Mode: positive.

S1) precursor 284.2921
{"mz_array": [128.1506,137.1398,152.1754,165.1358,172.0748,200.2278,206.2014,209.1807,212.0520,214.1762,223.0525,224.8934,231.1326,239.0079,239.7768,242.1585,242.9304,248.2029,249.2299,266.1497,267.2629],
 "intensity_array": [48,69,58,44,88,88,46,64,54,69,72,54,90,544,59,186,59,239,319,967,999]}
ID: Best ion formula, uncertain: C18H38NO+. This scan alone may not settle the call. RT = 5 s

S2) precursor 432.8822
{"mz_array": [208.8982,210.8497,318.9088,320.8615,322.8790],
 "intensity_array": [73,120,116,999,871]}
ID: Reads as inorganic or metal-containing ion. This scan alone may not settle the call. Confidence 0.76. RT = 6 s

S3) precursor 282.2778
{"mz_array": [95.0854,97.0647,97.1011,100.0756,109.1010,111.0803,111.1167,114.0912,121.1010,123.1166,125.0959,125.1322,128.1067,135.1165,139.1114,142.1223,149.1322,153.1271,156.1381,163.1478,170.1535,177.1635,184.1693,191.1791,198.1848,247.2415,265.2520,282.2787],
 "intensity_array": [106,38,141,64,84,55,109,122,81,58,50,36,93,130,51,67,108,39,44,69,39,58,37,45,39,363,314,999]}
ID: A weak lead: FA 18:1 amide, C18H35NO, [M+H]+. Confidence 0.53. RT = 8 s.
Peaks: 95.0854: C7H11+; 97.0647: C6H9O+; 97.1011: C7H13+; 100.0756: C5H10NO+; 109.1010: C8H13+; 111.0803: C7H11O+; 111.1167: C8H15+; 114.0912: C6H12NO+; 121.1010: C9H13+; 123.1166: C9H15+; 125.0959: C8H13O+; 125.1322: C9H17+; 128.1067: C7H14NO+; 135.1165: C10H15+; 139.1114: C9H15O+; 142.1223: C8H16NO+; 149.1322: C11H17+; 153.1271: C10H17O+; 156.1381: C9H18NO+; 170.1535: C10H20NO+; 184.1693: C11H22NO+ (loss of C7H14); 198.1848: C12H24NO+ (loss of C6H12); 247.2415: C18H31+ (loss of H2O + NH3); 265.2520: C18H33O+ (loss of NH3); 282.2787: C18H36NO+ (precursor)

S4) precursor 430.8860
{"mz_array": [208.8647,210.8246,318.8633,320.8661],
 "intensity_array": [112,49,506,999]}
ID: Reads as inorganic or metal-containing ion. This scan alone may not settle the call. Confidence 0.78. RT = 11 s

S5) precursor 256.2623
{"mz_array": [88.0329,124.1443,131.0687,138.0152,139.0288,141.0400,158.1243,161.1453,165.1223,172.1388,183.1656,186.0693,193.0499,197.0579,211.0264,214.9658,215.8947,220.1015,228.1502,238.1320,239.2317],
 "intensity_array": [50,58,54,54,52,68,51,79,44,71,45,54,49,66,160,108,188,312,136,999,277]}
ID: Best ion formula, uncertain: C16H34NO+. Much of the strong signal is not assigned to this ion. RT = 12 s

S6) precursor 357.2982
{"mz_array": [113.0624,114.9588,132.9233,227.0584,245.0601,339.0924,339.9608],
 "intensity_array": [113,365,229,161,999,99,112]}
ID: Ion formula C21H41O4+; adduct and structure open. This scan alone may not settle the call. Much of the strong signal is not assigned to this ion. RT = 14 s

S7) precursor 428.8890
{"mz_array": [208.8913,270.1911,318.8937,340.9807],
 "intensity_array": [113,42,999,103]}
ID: Reads as inorganic or metal-containing ion. Confidence 0.80. RT = 15 s

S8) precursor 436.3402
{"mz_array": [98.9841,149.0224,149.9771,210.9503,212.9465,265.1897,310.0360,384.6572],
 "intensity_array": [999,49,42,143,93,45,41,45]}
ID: Best ion formula, uncertain: C26H46NO4+. This scan alone may not settle the call. Much of the strong signal is not assigned to this ion. RT = 17 s

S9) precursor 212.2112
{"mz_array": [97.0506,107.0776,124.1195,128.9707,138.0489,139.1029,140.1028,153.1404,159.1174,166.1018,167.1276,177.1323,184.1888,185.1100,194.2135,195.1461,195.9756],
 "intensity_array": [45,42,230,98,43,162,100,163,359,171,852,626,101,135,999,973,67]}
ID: Best ion formula, uncertain: C12H26N3+. This scan alone may not settle the call. Much of the strong signal is not assigned to this ion. RT = 20 s

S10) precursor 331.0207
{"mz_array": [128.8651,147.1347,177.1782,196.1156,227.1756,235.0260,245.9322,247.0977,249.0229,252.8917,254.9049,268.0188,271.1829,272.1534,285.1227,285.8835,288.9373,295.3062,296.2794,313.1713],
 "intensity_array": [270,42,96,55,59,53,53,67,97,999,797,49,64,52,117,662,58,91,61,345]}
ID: Reads as inorganic or metal-containing ion. This scan alone may not settle the call. Confidence 0.78. RT = 22 s

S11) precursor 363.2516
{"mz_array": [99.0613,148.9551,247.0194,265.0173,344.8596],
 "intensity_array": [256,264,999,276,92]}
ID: Best ion formula, uncertain: C22H35O4+. This scan alone may not settle the call. Much of the strong signal is not assigned to this ion. RT = 28 s

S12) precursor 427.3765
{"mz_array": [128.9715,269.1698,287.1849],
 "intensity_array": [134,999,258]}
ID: Ion formula C26H51O4+; adduct and structure open. This scan alone may not settle the call. Much of the strong signal is not assigned to this ion. RT = 30 s

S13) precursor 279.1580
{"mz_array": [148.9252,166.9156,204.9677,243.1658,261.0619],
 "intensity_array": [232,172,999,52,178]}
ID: Ion formula C16H23O4+; adduct and structure open. This scan alone may not settle the call. Much of the strong signal is not assigned to this ion. RT = 31 s

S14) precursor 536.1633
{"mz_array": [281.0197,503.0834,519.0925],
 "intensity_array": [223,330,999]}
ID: Reads as siloxane background ion. This scan alone may not settle the call. Confidence 0.93. RT = 32 s

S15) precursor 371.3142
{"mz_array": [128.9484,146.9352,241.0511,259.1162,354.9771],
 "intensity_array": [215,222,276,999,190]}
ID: Ion formula C22H43O4+; adduct and structure open. This scan alone may not settle the call. Much of the strong signal is not assigned to this ion. RT = 33 s

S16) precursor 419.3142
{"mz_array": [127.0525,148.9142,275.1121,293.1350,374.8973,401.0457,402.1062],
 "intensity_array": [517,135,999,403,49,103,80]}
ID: Best ion formula, uncertain: C26H43O4+. This scan alone may not settle the call. Much of the strong signal is not assigned to this ion. RT = 39 s

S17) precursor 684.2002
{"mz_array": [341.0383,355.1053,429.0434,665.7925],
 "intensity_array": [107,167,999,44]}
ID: Reads as siloxane background ion. This scan alone may not settle the call. Confidence 0.93. RT = 47 s

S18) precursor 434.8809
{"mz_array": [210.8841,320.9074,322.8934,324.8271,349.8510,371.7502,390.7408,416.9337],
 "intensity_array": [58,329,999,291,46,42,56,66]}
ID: Reads as inorganic or metal-containing ion. Confidence 0.65. RT = 48 s

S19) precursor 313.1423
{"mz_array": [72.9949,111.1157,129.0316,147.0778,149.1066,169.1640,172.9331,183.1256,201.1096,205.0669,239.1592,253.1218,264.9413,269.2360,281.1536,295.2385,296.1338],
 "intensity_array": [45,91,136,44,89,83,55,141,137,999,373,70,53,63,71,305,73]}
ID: Best ion formula, uncertain: C19H21O4+. This scan alone may not settle the call. Much of the strong signal is not assigned to this ion. RT = 49 s

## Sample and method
Sample origin: Mus musculus
MS platform: LTQ Orbitrap Velos
Treatment: wild-type West Nile virus
Time: 6 days
Material: brain cortex
Strain: C57BL/6J
Extract: MPLEx chloroform/methanol, lipid phase
Method: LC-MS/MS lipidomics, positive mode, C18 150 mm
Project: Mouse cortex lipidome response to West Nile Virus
